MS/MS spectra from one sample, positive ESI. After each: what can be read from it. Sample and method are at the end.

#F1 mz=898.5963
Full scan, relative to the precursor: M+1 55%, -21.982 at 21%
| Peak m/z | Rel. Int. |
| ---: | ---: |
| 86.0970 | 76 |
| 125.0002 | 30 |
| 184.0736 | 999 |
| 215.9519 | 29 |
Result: Probably PC 44:10;O, C52H84NO9P, as [M+H]+. Elutes at 401 s.
Annotated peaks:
  184.0736 C5H15NO4P+
  86.0970 C5H12N+

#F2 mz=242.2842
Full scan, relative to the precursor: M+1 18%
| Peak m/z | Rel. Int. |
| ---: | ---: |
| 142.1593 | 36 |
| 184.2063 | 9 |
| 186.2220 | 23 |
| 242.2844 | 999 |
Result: [M]+ of C16H36N; best candidate, uncertain: Tetrabutylammonium, CCCC[N+](CCCC)(CCCC)CCCC. Elutes at 402 s.
Annotated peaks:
  242.2844 precursor
  186.2220 C12H28N+ (loss of C4H8)
  184.2063 C12H26N+ (loss of C4H10)
  142.1593 C9H20N+ (loss of C7H16)
Ranked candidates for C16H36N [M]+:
  Tetrabutylammonium, CCCC[N+](CCCC)(CCCC)CCCC, p=0.54
  other, p=0.46

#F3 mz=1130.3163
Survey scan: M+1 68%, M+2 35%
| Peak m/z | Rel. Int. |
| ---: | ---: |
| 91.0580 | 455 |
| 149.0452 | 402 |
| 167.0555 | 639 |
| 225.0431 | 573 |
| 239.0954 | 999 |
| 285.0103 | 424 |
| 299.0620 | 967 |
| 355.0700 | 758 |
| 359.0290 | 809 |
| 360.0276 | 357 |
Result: Small ions: 149.0452 C5H9O5+. Elutes at 402 s.

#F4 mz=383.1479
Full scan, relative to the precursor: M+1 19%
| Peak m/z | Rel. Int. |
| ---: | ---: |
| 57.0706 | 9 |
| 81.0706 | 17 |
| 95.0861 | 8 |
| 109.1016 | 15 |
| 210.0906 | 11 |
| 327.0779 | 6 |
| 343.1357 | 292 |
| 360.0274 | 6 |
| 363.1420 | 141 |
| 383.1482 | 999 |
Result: Mass differences fit HF to 363.1420. Small ions: 109.1016 C8H13+, 81.0706 C6H9+. Elutes at 403 s.

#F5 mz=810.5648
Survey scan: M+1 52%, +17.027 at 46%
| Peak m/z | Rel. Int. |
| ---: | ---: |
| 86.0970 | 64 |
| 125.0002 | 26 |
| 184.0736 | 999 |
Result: Tentative composition C45H81NO9P+. Elutes at 403 s.
Annotated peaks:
  184.0736 C5H15NO4P+
  86.0970 C5H12N+

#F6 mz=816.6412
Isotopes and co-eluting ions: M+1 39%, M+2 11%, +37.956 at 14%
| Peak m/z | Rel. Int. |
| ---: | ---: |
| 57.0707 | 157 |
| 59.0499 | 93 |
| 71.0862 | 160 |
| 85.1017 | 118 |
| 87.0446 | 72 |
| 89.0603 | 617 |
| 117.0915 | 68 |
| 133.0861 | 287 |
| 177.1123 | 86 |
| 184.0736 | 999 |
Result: Small ions: 117.0915 C6H13O2+, 89.0603 C4H9O2+, 87.0446 C4H7O2+, 85.1017 C6H13+, 71.0862 C5H11+, 59.0499 C3H7O+, 57.0707 C4H9+. Elutes at 404 s.

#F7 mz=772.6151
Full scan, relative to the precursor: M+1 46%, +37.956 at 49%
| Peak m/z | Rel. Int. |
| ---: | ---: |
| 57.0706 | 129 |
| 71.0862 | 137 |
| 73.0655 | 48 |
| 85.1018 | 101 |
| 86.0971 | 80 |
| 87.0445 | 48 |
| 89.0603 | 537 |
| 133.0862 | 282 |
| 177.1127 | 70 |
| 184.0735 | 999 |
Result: Small ions: 89.0603 C4H9O2+, 86.0971 C5H12N+, 85.1018 C6H13+, 71.0862 C5H11+, 57.0706 C4H9+. Elutes at 409 s.

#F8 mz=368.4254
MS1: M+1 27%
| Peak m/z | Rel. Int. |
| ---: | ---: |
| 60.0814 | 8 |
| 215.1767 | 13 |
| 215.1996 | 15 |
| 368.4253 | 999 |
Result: Tentative composition C25H54N+. This scan alone may not settle the call. Elutes at 411 s.

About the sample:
Organism: Danio rerio
Instrument: Thermo Q Exactive HF-X Orbitrap
Preparation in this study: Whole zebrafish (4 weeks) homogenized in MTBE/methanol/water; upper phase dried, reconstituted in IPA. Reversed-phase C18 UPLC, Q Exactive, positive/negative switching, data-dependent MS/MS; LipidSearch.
Material: muscle
Time: 4 weeks
Genotype: wild type
Method: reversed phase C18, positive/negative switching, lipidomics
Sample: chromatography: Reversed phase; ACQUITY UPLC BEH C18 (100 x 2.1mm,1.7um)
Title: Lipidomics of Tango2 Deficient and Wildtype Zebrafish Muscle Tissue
